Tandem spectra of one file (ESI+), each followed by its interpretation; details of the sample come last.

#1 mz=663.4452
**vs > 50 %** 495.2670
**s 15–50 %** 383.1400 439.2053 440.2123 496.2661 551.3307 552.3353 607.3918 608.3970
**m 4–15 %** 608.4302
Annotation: Tentative composition C42H64O4P+. Class: Organic phosphoric acids and derivatives. It comes off at 10.4 min.
Peak assignments: 383.1400: C22H24O4P+ | 439.2053: C26H32O4P+ | 495.2670: C30H40O4P+ | 551.3307: C34H48O4P+ | 607.3918: C38H56O4P+ loss of C4H8
Possible structures for C42H63O4P [M+H]+ (probability): Tris(2,4-di-tert-butylphenyl)phosphate, CC(C)(C)c1ccc(OP(=O)(Oc2ccc(C(C)(C)C)cc2C(C)(C)C)Oc2ccc(C(C)(C)C)cc2C(C)(C)C)c(C(C)(C)C)c1 0.31 | other 0.69

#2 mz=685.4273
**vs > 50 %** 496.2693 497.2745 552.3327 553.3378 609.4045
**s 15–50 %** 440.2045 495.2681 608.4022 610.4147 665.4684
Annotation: Tentatively Tris(2,4-di-tert-butylphenyl)phosphate, CC(C)(C)c1ccc(OP(=O)(Oc2ccc(C(C)(C)C)cc2C(C)(C)C)Oc2ccc(C(C)(C)C)cc2C(C)(C)C)c(C(C)(C)C)c1 (C42H63O4P, [M+Na]+). This ion alone may not settle the call. It comes off at 10.5 min.
Peak assignments: 497.2745: C28H43NaO4P+

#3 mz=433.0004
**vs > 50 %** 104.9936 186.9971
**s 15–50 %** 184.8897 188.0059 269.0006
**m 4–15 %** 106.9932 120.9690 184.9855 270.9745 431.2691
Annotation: Probably not a sample metabolite as such: salt cluster ion, C10H15O10Na6+. A better scan would help confirm this. It comes off at 10.5 min.

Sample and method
Instrument: impact
Method: injection 20 uL
Extract: carbon solid-phase filter
Material: sea surface water
Data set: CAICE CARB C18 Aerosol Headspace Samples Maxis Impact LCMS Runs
